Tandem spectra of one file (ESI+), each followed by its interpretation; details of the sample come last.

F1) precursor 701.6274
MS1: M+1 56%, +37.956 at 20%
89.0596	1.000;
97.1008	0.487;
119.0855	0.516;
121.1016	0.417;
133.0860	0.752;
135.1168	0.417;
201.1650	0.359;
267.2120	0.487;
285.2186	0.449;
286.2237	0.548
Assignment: Best ion formula, uncertain: C45H82NO4+. RT = 19.0 min CE 30.

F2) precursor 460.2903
59.0604	0.243;
74.0961	0.231;
88.1119	0.937;
102.1274	0.502;
119.0857	0.536 = C9H11+;
135.0803	0.201 = C9H11O+;
159.0646	1.000 = C7H11O4+;
276.1193	0.215;
383.3132	0.604
Assignment: Best ion formula, uncertain: C23H42NO8+. The call may need more than this one scan. The spectrum may be mixed. RT = 19.1 min CE 30.

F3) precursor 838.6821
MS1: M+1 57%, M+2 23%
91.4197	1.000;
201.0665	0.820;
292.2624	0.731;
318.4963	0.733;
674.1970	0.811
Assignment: Best ion formula, uncertain: C53H90NO6+. What was isolated is the M+2 isotope of that ion. RT = 19.1 min CE 30.

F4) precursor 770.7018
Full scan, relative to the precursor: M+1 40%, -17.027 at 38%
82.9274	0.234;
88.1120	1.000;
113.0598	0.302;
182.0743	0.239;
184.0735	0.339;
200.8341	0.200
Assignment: Small ions: 113.0598 C6H9O2+, 88.1120 C5H14N+. RT = 19.1 min CE 30.

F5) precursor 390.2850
57.0698	0.086 = C4H9+;
71.0853	0.146 = C5H11+;
74.0963	0.040 = C4H12N+;
88.1117	0.149 = C5H14N+;
149.0232	1.000 = C8H5O3+;
167.0335	0.118 = C8H7O4+
Assignment: Best ion formula, uncertain: C20H40NO6+. This ion alone may not settle the call. The spectrum may be mixed. RT = 19.1 min CE 30.

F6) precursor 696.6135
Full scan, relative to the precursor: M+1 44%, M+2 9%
81.0697	0.121 = C6H9+;
83.0854	0.107 = C6H11+;
85.0647	0.397 = C5H9O+;
95.0853	0.231 = C7H11+;
97.1010	0.135 = C7H13+;
109.1009	0.177 = C8H13+;
111.1166	0.056 = C8H15+;
121.1009	0.044 = C9H13+;
123.1167	0.097 = C9H15+;
135.1166	0.085 = C10H15+;
137.1328	0.064 = C10H17+;
149.1324	0.046 = C11H17+;
239.2373	0.049 = C16H31O+;
265.2526	0.068 = C18H33O+;
383.3157	0.388 = C23H43O4+;
397.3308	0.417 = C24H45O4+;
409.3311	0.505 = C25H45O4+;
411.3467	0.574 = C25H47O4+;
423.3467	0.487 = C26H47O4+;
437.3620	0.336 = C27H49O4+;
577.5192	1.000 = C37H69O4+;
578.5220	0.108
Assignment: Best ion formula, uncertain: C42H82NO6+. RT = 19.1 min CE 30.

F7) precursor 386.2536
88.1119	1.000 = C5H14N+;
102.1276	0.271 = C6H16N+;
109.0653	0.115 = C7H9O+;
139.0204	0.094;
276.8833	0.103;
340.2260	0.115
Assignment: Best ion formula, uncertain: C20H36NO6+. A better scan would help confirm this. The spectrum may be mixed. RT = 19.1 min CE 30.

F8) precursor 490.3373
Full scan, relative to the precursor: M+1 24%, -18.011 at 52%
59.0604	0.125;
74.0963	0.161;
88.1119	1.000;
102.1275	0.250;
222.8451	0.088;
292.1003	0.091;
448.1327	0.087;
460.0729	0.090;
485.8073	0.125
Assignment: Ranked ion formulas (unconfirmed): C25H48NO8+ (50% of fragment height). If C25H48NO8+: fragments: 102.1275 C6H16N+, 88.1119 C5H14N+, 74.0963 C4H12N+. RT = 19.1 min CE 30.

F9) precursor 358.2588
64.1338	0.152;
74.0961	0.189 = C4H12N+;
88.1119	1.000 = C5H14N+;
88.5026	0.166;
102.1278	0.455 = C6H16N+
Assignment: Best ion formula, uncertain: C19H36NO5+. The spectrum may be mixed. RT = 19.1 min CE 30.

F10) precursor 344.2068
74.0965	0.094 = C4H12N+;
88.1119	1.000 = C5H14N+;
102.1275	0.124 = C6H16N+;
163.1889	0.099;
266.8496	0.096;
286.8631	0.083;
339.1563	0.086
Assignment: Best ion formula, uncertain: C17H30NO6+. This ion alone may not settle the call. The spectrum may be mixed. RT = 19.1 min CE 30.

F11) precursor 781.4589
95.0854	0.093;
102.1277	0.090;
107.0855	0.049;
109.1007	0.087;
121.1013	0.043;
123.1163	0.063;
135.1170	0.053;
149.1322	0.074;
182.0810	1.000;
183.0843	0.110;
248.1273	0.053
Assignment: Small ions: 149.1322 C11H17+, 135.1170 C10H15+, 123.1163 C9H15+, 109.1007 C8H13+, 102.1277 C6H16N+, 95.0854 C7H11+. The spectrum may be mixed. RT = 19.1 min CE 30.

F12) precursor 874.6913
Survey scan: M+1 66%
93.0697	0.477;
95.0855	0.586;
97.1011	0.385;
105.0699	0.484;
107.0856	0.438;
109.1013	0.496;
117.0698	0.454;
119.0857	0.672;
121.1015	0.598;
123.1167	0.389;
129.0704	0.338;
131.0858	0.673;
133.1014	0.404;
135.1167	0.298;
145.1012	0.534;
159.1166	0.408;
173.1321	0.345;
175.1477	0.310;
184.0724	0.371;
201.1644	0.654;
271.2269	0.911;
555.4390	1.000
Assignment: Small ions: 173.1321 C13H17+, 159.1166 C12H15+, 145.1012 C11H13+, 135.1167 C10H15+, 123.1167 C9H15+, 119.0857 C9H11+, 117.0698 C9H9+, 109.1013 C8H13+, 107.0856 C8H11+, 105.0699 C8H9+, 97.1011 C7H13+, 95.0855 C7H11+, 93.0697 C7H9+. RT = 19.1 min CE 30.

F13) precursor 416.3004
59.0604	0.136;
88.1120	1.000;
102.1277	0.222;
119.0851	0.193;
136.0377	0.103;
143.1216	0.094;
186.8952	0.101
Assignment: Ranked ion formulas (unconfirmed): C22H42NO6+ (59% of fragment height). If C22H42NO6+: assigned ions: 119.0851 C9H11+, 102.1277 C6H16N+, 88.1120 C5H14N+. The spectrum may be mixed. RT = 19.1 min CE 30.

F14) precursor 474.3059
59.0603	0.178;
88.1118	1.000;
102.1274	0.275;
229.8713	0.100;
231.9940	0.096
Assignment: Small ions: 102.1274 C6H16N+, 88.1118 C5H14N+, 59.0603 C2H7N2+. The spectrum may be mixed. RT = 19.1 min CE 30.

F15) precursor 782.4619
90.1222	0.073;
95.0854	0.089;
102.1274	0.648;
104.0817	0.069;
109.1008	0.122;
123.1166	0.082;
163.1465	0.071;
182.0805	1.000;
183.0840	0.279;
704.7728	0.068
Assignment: Small ions: 123.1166 C9H15+, 109.1008 C8H13+, 104.0817 C3H10N3O+, 102.1274 C6H16N+, 95.0854 C7H11+. The spectrum may be mixed. RT = 19.1 min CE 30.

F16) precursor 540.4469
66.0858	0.167;
88.1120	0.368;
89.0591	0.939;
102.1271	0.305;
133.0854	1.000;
177.1127	0.322;
201.9863	0.179;
256.2649	0.313;
327.2017	0.425 = C14H31O8+;
462.6522	0.173
Assignment: Best ion formula, uncertain: C28H62NO8+. The spectrum may be mixed. RT = 19.1 min CE 30.

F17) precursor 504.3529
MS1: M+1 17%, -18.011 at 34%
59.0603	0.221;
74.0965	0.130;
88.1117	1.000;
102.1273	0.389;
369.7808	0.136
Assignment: Small ions: 102.1273 C6H16N+, 88.1117 C5H14N+, 74.0965 C4H12N+, 59.0603 C2H7N2+. RT = 19.1 min CE 30.

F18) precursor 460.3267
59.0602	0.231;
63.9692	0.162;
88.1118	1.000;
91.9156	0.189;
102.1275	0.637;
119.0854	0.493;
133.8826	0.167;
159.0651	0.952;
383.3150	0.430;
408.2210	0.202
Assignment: Ranked ion formulas (unconfirmed): C24H46NO7+ (65% of fragment height). If C24H46NO7+: peaks explained: 383.3150 C23H43O4+, 159.0651 C7H11O4+, 119.0854 C9H11+. The spectrum may be mixed. RT = 19.1 min CE 30.

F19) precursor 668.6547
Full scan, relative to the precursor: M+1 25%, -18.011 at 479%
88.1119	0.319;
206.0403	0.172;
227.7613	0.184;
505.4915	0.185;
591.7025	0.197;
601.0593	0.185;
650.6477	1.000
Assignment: Best ion formula, uncertain: C42H86NO4+. RT = 19.1 min CE 30.

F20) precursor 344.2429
61.7351	0.130;
88.1121	1.000 = C5H14N+;
128.6712	0.133;
145.4469	0.138;
152.6663	0.129;
292.8704	0.152;
294.8052	0.155
Assignment: Best ion formula, uncertain: C18H34NO5+. The spectrum may be mixed. RT = 19.1 min CE 30.

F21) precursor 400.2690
51.1564	0.180;
88.1120	1.000 = C5H14N+;
88.3106	0.167;
102.1274	0.418 = C6H16N+;
150.5733	0.167;
156.3980	0.182
Assignment: Best ion formula, uncertain: C21H38NO6+. A better scan would help confirm this. The spectrum may be mixed. RT = 19.1 min CE 30.

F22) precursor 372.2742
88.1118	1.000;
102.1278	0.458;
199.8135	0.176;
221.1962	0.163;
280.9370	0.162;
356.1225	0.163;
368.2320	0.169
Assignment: Best ion formula, uncertain: C20H38NO5+. The spectrum may be mixed. RT = 19.1 min CE 30.

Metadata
MS platform: Thermo Orbitrap ID-X Tribrid
Method: positive mode lipidomics, C18
Run type: pooled QC
Run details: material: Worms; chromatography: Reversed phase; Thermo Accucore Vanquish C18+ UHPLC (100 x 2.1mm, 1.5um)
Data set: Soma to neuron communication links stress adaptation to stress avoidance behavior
